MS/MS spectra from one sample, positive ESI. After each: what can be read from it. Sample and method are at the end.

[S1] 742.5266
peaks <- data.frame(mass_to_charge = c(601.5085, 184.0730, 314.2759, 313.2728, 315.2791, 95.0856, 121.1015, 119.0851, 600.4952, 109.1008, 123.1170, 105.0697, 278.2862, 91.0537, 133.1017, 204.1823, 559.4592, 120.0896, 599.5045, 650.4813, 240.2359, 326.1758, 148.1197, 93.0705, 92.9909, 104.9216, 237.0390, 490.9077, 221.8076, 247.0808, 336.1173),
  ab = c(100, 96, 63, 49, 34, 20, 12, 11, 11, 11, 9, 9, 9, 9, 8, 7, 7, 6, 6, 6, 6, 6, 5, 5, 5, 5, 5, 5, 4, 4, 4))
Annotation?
Neutral losses: C2H8NO4P to 601.5085. Low-mass fragments fit 123.1170 C9H15+, 121.1015 C9H13+, 119.0851 C9H11+, 109.1008 C8H13+, 105.0697 C8H9+, 95.0856 C7H11+, 91.0537 C7H7+. RT 52.9 min.

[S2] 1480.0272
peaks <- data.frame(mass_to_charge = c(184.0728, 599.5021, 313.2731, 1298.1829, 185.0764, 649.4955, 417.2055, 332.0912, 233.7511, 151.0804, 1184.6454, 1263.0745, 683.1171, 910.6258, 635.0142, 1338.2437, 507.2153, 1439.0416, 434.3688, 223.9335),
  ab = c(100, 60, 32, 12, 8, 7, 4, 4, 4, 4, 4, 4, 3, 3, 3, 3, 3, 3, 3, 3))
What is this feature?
Likely the lipid PE 36:4 (C41H74NO8P, [2M+H]+). Another ion of the same compound would help confirm this. RT 52.9 min.
Fragment ions: 184.0728 C5H15NO4P+; 313.2731 C19H37O3+; 332.0912 C20H14NO4+

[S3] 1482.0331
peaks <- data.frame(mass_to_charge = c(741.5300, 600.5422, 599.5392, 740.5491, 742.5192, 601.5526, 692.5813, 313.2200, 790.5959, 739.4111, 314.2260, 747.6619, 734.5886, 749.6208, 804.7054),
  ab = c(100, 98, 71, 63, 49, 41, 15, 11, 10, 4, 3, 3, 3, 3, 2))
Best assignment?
Best ion formula, uncertain: C83H151O17P2+. This scan alone may not settle the call. Some main peaks are unassigned, so the spectrum may be mixed. RT 52.9 min.

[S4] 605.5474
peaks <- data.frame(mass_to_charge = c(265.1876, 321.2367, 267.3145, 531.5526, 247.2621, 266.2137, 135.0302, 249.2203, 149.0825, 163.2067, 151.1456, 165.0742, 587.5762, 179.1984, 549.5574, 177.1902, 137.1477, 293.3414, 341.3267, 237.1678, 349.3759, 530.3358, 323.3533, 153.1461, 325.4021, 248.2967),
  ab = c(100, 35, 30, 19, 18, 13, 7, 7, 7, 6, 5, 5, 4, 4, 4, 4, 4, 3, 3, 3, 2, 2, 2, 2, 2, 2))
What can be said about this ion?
The ion is C39H73O4+. This scan alone may not settle the call. RT 53.0 min.

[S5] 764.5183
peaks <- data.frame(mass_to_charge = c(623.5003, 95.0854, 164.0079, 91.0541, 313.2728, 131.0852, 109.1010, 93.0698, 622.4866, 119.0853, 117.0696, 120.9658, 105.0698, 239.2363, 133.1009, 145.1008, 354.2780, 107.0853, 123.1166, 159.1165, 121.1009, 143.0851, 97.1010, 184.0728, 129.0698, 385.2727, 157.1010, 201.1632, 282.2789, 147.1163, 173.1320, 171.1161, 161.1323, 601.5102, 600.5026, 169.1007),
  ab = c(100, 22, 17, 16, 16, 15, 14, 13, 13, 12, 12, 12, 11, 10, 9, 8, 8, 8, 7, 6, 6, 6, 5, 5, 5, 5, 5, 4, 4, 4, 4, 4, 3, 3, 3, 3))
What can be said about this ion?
The ion is C43H75NO8P+. Likely class: Glycerophospholipids. RT 53.1 min.
Fragment ions: 91.0541 C7H7+; 93.0698 C7H9+; 95.0854 C7H11+; 97.1010 C7H13+; 105.0698 C8H9+; 107.0853 C8H11+; 109.1010 C8H13+; 117.0696 C9H9+; 119.0853 C9H11+; 121.1009 C9H13+; 123.1166 C9H15+; 129.0698 C10H9+; 131.0852 C10H11+; 133.1009 C10H13+; 143.0851 C11H11+; 145.1008 C11H13+; 157.1010 C12H13+; 159.1165 C12H15+; 184.0728 C5H15NO4P+; 201.1632 C15H21+; 239.2363 C16H31O+; 282.2789 C18H36NO+; 313.2728 C19H37O3+; 354.2780 C24H36NO+; 385.2727 C25H37O3+

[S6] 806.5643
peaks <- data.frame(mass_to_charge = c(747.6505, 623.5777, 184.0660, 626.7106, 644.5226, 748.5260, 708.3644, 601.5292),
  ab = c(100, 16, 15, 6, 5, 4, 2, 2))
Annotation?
Best ion formula, uncertain: C46H81NO8P+. This scan alone may not settle the call. Some main peaks are unassigned, so the spectrum may be mixed. RT 53.1 min.

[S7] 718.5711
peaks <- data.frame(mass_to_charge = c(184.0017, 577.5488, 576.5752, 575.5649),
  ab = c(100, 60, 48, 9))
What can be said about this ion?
Best ion formula, uncertain: C40H81NO7P+. Likely class: Glycerophospholipids. RT 53.3 min.

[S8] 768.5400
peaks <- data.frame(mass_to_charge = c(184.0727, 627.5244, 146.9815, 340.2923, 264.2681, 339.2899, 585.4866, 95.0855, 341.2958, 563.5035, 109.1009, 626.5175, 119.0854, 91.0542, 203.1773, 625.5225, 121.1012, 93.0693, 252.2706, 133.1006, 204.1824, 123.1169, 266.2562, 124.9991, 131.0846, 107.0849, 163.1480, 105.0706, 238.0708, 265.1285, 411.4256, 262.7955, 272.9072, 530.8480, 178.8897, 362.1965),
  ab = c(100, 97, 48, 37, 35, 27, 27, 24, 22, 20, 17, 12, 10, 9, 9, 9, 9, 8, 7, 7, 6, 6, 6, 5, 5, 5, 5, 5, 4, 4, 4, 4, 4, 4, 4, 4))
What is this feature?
Neutral losses: C2H8NO4P to 627.5244. Low-mass fragments fit 133.1006 C10H13+, 123.1169 C9H15+, 121.1012 C9H13+, 119.0854 C9H11+, 109.1009 C8H13+, 95.0855 C7H11+, 93.0693 C7H9+, 91.0542 C7H7+. RT 53.3 min.

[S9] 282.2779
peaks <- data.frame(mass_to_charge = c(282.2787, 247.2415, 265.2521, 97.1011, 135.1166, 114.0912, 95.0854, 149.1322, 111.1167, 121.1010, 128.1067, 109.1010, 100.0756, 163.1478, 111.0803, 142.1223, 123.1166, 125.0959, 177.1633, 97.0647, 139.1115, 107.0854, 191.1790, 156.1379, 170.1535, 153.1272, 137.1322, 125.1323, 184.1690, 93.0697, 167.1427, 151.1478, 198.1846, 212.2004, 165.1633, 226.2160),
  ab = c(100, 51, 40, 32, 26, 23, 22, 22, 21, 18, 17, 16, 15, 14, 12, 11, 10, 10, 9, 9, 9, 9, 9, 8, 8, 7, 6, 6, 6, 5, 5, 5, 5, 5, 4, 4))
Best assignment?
A weak lead: FA 18:1 amide, C18H35NO, [M+H]+. RT 53.4 min.
Fragment ions: 93.0697 C7H9+; 95.0854 C7H11+; 97.0647 C6H9O+; 97.1011 C7H13+; 100.0756 C5H10NO+; 107.0854 C8H11+; 109.1010 C8H13+; 111.0803 C7H11O+; 111.1167 C8H15+; 114.0912 C6H12NO+; 121.1010 C9H13+; 123.1166 C9H15+; 125.0959 C8H13O+; 125.1323 C9H17+; 128.1067 C7H14NO+; 135.1166 C10H15+; 137.1322 C10H17+; 139.1115 C9H15O+; 142.1223 C8H16NO+; 149.1322 C11H17+; 151.1478 C11H19+; 153.1272 C10H17O+; 156.1379 C9H18NO+; 165.1633 C12H21+; 167.1427 C11H19O+; 170.1535 C10H20NO+; 184.1690 C11H22NO+ (loss of C7H14); 198.1846 C12H24NO+ (loss of C6H12); 212.2004 C13H26NO+ (loss of C5H10); 226.2160 C14H28NO+ (loss of C4H8); 247.2415 C18H31+ (loss of H2O + NH3); 265.2521 C18H33O+ (loss of NH3); 282.2787 C18H36NO+ precursor

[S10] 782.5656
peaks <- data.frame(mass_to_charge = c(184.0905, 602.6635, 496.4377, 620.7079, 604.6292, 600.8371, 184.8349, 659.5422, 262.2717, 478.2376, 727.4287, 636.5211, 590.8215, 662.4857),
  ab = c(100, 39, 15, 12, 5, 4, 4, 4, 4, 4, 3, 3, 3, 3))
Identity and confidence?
Best ion formula, uncertain: C44H81NO8P+. Some main peaks are unassigned, so the spectrum may be mixed. RT 53.7 min.

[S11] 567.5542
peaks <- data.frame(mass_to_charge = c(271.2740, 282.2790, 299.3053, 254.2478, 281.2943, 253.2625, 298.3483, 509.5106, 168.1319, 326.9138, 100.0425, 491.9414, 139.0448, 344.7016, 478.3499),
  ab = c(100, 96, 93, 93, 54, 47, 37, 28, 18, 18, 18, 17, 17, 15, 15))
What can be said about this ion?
Formula candidates: C34H71N4O2+ (score 0.25, explains 57%). RT 53.8 min.

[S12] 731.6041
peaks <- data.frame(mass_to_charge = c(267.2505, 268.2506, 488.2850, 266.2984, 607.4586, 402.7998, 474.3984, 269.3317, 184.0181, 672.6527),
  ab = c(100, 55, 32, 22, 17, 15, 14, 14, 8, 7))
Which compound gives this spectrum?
The ion is C41H84N2O6P+. This scan alone may not settle the call. RT 53.9 min.

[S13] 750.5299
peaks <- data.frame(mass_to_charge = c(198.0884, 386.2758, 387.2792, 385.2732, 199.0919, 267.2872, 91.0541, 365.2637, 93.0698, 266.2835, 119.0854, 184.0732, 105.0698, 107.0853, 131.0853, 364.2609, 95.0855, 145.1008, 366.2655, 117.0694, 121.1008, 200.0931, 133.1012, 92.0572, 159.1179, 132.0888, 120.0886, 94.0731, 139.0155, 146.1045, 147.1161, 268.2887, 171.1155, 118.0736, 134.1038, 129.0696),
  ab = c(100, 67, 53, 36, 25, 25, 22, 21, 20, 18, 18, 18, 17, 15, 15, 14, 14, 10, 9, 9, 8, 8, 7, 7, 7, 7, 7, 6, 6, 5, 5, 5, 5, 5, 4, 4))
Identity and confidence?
Low-mass fragments fit 147.1161 C11H15+, 145.1008 C11H13+, 133.1012 C10H13+, 131.0853 C10H11+, 121.1008 C9H13+, 119.0854 C9H11+, 117.0694 C9H9+, 107.0853 C8H11+, 105.0698 C8H9+, 95.0855 C7H11+, 93.0698 C7H9+, 91.0541 C7H7+. Often a marker: 91.0541 (benzyl or tropylium); isomers are possible. RT 54.2 min.

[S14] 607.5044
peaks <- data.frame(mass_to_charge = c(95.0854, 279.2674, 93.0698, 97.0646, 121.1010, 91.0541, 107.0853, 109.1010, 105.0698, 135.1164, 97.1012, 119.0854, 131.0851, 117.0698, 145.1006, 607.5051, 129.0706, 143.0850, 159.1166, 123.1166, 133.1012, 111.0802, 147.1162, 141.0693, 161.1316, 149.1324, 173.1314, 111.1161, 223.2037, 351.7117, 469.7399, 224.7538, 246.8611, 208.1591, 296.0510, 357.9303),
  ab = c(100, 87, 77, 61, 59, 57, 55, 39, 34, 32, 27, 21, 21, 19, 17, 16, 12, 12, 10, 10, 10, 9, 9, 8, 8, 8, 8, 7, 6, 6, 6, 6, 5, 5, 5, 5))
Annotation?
Best ion formula, uncertain: C41H67O3+. RT 54.3 min.
Fragment ions: 91.0541 C7H7+; 93.0698 C7H9+; 95.0854 C7H11+; 97.0646 C6H9O+; 97.1012 C7H13+; 105.0698 C8H9+; 107.0853 C8H11+; 109.1010 C8H13+; 111.0802 C7H11O+; 111.1161 C8H15+; 117.0698 C9H9+; 119.0854 C9H11+; 121.1010 C9H13+; 123.1166 C9H15+; 129.0706 C10H9+; 131.0851 C10H11+; 133.1012 C10H13+; 135.1164 C10H15+; 141.0693 C11H9+; 143.0850 C11H11+; 145.1006 C11H13+; 147.1162 C11H15+; 149.1324 C11H17+; 159.1166 C12H15+; 161.1316 C12H17+; 173.1314 C13H17+; 279.2674 C19H35O+; 607.5051 C41H67O3+ precursor

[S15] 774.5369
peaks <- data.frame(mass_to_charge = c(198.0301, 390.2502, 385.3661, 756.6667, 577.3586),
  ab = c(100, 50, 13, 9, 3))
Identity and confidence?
Best ion formula, uncertain: C45H77NO7P+. This scan alone may not settle the call. RT 54.4 min.
Fragment ions: 385.3661 C24H49O3+

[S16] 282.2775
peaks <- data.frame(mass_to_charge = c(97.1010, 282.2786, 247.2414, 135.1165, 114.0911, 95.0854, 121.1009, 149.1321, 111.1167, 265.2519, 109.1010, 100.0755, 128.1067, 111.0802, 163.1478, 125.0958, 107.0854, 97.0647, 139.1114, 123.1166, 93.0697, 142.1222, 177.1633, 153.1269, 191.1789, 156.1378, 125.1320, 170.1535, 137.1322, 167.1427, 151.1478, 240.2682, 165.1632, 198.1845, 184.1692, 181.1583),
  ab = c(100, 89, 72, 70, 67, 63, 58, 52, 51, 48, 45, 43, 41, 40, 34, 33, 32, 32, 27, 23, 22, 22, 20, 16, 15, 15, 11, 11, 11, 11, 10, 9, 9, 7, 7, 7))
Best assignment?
A weak lead: FA 18:1 amide, C18H35NO, [M+H]+. RT 54.5 min.
Fragment ions: 93.0697 C7H9+; 95.0854 C7H11+; 97.0647 C6H9O+; 97.1010 C7H13+; 100.0755 C5H10NO+; 107.0854 C8H11+; 109.1010 C8H13+; 111.0802 C7H11O+; 111.1167 C8H15+; 114.0911 C6H12NO+; 121.1009 C9H13+; 123.1166 C9H15+; 125.0958 C8H13O+; 125.1320 C9H17+; 128.1067 C7H14NO+; 135.1165 C10H15+; 137.1322 C10H17+; 139.1114 C9H15O+; 142.1222 C8H16NO+; 149.1321 C11H17+; 151.1478 C11H19+; 153.1269 C10H17O+; 156.1378 C9H18NO+; 165.1632 C12H21+; 167.1427 C11H19O+; 170.1535 C10H20NO+; 181.1583 C12H21O+; 184.1692 C11H22NO+ (loss of C7H14); 198.1845 C12H24NO+ (loss of C6H12); 240.2682 C16H34N+ (loss of C2H2O); 247.2414 C18H31+ (loss of H2O + NH3); 265.2519 C18H33O+ (loss of NH3); 282.2786 C18H36NO+ precursor

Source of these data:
Source: Mus musculus
MS platform: LTQ Orbitrap Velos
Sample: material: brain cortex; strain: C57BL/6J; time: 2 days; treatment: wild-type West Nile virus; method: LC-MS/MS lipidomics, positive mode, C18 150 mm; extract: MPLEx chloroform/methanol, lipid phase
Data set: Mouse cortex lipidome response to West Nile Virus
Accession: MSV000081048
